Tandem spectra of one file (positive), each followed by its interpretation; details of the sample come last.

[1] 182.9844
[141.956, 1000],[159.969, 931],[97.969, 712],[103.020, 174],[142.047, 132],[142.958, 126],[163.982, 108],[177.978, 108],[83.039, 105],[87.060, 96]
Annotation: Probably not a sample metabolite as such: iron adduct ion, FeC5H7N2O2+. Confidence 0.70. Elutes at 76 s.

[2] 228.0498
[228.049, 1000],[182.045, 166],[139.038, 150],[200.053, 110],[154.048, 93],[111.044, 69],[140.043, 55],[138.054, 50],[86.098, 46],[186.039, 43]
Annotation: C9H10NO6+; most likely C9H9NO6 as [M+H]+. No structure assigned. Elutes at 101 s.

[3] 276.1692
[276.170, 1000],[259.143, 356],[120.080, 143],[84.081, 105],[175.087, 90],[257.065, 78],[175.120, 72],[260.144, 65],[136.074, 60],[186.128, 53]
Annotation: Composition C15H22N3O2+; not identified further. Likely class: Carboxylic acids and derivatives. A better scan would help confirm this. Confidence 0.92. Elutes at 109 s.
Fragment ions: m/z 84.081 C5H10N+ | m/z 120.080 C8H10N+ | m/z 175.087 C10H11N2O+ | m/z 186.128 C13H16N+ | m/z 259.143 C15H19N2O2+ | m/z 276.170 C15H22N3O2+ precursor
Candidates for C15H21N3O2 [M+H]+, with the chance of each: 3-(4-aminobutyl)-6-benzylpiperazine-2,5-dione, NCCCCC1NC(=O)C(Cc2ccccc2)NC1=O (0.18) | CC(C)C1(C)N=C(C(N)Cc2ccc(O)cc2)NC1=O (0.05) | none of these (0.77)

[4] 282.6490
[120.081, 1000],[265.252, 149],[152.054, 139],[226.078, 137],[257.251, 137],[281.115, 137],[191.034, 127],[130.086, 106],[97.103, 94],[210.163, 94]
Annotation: No annotation. Elutes at 83 s.

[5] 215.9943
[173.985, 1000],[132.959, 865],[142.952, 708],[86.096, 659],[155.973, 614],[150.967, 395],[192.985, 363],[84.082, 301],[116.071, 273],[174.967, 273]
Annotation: Likely inorganic or metal-containing ion. A better scan would help confirm this. Confidence 0.73. Elutes at 89 s.

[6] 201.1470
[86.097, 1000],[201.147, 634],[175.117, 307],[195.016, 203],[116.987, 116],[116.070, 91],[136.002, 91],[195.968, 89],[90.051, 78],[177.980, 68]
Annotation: Unknown. Elutes at 109 s.

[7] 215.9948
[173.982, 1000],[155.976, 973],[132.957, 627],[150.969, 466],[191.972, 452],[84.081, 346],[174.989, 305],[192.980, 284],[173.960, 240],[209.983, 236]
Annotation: Likely inorganic or metal-containing ion. A better scan would help confirm this. Confidence 0.78. Elutes at 88 s.

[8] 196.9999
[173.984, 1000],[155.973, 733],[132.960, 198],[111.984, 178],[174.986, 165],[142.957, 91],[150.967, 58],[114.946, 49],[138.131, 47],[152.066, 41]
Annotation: Likely inorganic or metal-containing ion. Confidence 0.80. Elutes at 72 s.

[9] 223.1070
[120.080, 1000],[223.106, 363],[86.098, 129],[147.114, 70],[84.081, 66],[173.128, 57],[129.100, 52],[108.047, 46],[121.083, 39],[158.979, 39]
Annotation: C11H15N2O3+; most likely C11H14N2O3 as [M+H]+. No structure assigned. Confidence 0.84. Elutes at 103 s.
Fragment ions: m/z 84.081 C5H10N+ | m/z 120.080 C8H10N+ | m/z 223.106 C11H15N2O3+ precursor

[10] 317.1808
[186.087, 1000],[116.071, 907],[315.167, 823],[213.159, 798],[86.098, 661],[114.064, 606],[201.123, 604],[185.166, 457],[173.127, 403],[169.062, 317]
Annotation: Formula candidates: C13H25N4O5+, score 0.56. The first would be C13H24N4O5 as [M+H]+. If C13H25N4O5+: assigned ions: 213.159 C11H21N2O2+, 201.123 C9H17N2O3+, 186.087 C7H12N3O3+, 173.127 C8H17N2O2+, 116.071 C5H10NO2+. Elutes at 104 s.

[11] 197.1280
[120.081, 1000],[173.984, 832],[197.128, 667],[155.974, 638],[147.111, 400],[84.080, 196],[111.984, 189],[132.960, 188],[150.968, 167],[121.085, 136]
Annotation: Ion formula probably C10H17N2O2+. A better scan would help confirm this. Elutes at 101 s.

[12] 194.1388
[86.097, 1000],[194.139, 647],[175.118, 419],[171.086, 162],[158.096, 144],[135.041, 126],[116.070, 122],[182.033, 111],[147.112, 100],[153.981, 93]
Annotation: Small ions: 86.097 C5H12N+. Elutes at 93 s.

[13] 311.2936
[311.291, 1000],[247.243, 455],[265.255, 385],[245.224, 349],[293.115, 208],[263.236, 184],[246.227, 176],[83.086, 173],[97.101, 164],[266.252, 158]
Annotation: Small ions: 97.101 C7H13+, 83.086 C6H11+. Elutes at 71 s.

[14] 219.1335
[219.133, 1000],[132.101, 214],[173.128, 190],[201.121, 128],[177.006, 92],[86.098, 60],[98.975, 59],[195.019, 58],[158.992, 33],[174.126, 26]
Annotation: [M+H]+ of C9H18N2O4; a weak lead is Serylleucine, CC(C)CC(NC(=O)C(N)CO)C(=O)O or something close to it. Elutes at 79 s.

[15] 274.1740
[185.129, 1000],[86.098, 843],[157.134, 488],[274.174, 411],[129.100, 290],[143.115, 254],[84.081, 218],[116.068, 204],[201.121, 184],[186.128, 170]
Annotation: C12H24N3O4+; most likely C12H23N3O4 as [M+H]+. No structure assigned. Elutes at 103 s.

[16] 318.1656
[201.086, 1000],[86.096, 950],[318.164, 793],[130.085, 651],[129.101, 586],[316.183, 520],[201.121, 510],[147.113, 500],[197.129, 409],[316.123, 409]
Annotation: Composition C13H24N3O6+; not identified further. A better scan would help confirm this. Elutes at 95 s.

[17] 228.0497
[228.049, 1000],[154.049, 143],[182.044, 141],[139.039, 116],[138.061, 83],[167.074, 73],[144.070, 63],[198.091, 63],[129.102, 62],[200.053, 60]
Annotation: Composition C9H10NO6+; not identified further. Elutes at 100 s.

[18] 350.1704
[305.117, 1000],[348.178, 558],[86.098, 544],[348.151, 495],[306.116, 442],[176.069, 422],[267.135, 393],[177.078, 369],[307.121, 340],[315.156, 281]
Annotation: No annotation. Elutes at 88 s.

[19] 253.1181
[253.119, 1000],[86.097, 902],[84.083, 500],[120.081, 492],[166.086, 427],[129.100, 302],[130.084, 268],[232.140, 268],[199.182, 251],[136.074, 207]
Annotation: C12H17N2O4+; most likely C12H16N2O4 as [M+H]+. No structure assigned. Elutes at 109 s.

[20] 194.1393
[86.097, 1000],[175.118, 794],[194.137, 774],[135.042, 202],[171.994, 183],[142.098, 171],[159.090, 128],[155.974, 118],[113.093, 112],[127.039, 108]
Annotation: Small ions: 86.097 C5H12N+. Elutes at 94 s.

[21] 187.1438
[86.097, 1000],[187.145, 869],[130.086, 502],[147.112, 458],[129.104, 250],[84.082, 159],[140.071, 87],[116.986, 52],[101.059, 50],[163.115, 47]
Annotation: C9H19N2O2+; most likely C9H18N2O2 as [M+H]+. No structure assigned. A better scan would help confirm this. Confidence 0.76. Elutes at 102 s.
Fragment ions: m/z 86.097 C5H12N+ | m/z 101.059 C5H9O2+ | m/z 130.086 C6H12NO2+ | m/z 147.112 C6H15N2O2+ | m/z 187.145 C9H19N2O2+ precursor

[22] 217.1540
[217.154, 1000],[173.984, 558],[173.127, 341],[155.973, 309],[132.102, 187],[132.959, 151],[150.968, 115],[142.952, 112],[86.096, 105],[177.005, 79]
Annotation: Composition C10H21N2O3+; not identified further. A better scan would help confirm this. Elutes at 68 s.

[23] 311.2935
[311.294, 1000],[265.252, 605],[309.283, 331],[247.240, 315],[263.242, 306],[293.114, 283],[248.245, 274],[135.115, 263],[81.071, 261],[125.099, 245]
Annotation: Composition C20H39O2+; not identified further. A better scan would help confirm this. Elutes at 72 s.

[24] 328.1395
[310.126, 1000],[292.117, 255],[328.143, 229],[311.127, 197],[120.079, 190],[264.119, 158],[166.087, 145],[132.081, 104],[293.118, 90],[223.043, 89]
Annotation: C15H22NO7+; most likely C15H21NO7 as [M+H]+. No structure assigned. Confidence 0.75. Elutes at 94 s.
Fragment ions: m/z 132.081 C9H10N+ | m/z 292.117 C15H18NO5+ | m/z 310.126 C15H20NO6+

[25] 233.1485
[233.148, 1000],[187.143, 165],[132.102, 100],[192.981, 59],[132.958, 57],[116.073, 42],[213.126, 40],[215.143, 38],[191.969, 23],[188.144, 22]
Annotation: C10H21N2O4+; most likely C10H20N2O4 as [M+H]+. No structure assigned. Elutes at 86 s.

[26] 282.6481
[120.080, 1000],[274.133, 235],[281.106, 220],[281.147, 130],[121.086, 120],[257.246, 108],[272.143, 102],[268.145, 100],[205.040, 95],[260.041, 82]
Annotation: No confident match or formula. Elutes at 87 s.

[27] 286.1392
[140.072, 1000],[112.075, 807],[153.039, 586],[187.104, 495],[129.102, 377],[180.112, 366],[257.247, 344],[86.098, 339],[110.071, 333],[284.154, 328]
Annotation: Ion formula probably C12H20N3O5+. Elutes at 90 s.

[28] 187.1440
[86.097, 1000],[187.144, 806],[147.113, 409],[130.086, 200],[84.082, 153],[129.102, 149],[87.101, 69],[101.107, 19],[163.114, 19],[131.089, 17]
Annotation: C9H19N2O2+; most likely C9H18N2O2 as [M+H]+. No structure assigned. Confidence 0.79. Elutes at 106 s.
Fragment ions: m/z 86.097 C5H12N+ | m/z 129.102 C6H13N2O+ | m/z 130.086 C6H12NO2+ | m/z 147.113 C6H15N2O2+ | m/z 187.144 C9H19N2O2+ precursor

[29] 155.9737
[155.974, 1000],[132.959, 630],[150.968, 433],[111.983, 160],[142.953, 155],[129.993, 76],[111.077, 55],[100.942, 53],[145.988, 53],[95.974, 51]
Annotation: Likely inorganic or metal-containing ion. Confidence 0.80. Elutes at 67 s.

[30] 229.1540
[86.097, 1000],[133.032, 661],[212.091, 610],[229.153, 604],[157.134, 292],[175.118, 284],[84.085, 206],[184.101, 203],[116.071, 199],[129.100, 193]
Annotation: Composition C11H21N2O3+; not identified further. A better scan would help confirm this. Elutes at 108 s.

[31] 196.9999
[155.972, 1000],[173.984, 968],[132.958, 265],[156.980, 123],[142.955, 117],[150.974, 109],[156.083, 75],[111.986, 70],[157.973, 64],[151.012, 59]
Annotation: Likely inorganic or metal-containing ion. Confidence 0.80. Elutes at 70 s.

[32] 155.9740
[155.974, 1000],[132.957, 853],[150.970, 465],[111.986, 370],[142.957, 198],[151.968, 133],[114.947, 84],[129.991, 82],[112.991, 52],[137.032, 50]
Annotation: Likely inorganic or metal-containing ion. Confidence 0.80. Elutes at 70 s.

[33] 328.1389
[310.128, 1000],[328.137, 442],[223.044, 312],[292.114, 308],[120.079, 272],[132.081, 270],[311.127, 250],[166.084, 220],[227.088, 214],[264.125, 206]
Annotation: C15H22NO7+; most likely C15H21NO7 as [M+H]+. No structure assigned. Elutes at 92 s.

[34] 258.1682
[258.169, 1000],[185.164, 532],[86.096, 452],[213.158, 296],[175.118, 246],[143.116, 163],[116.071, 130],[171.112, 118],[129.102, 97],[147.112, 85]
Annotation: Small ions: 116.071 C5H10NO2+, 86.096 C5H12N+. Elutes at 102 s.

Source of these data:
Sample origin: Mus musculus
Mass spectrometer: maXis
Preparation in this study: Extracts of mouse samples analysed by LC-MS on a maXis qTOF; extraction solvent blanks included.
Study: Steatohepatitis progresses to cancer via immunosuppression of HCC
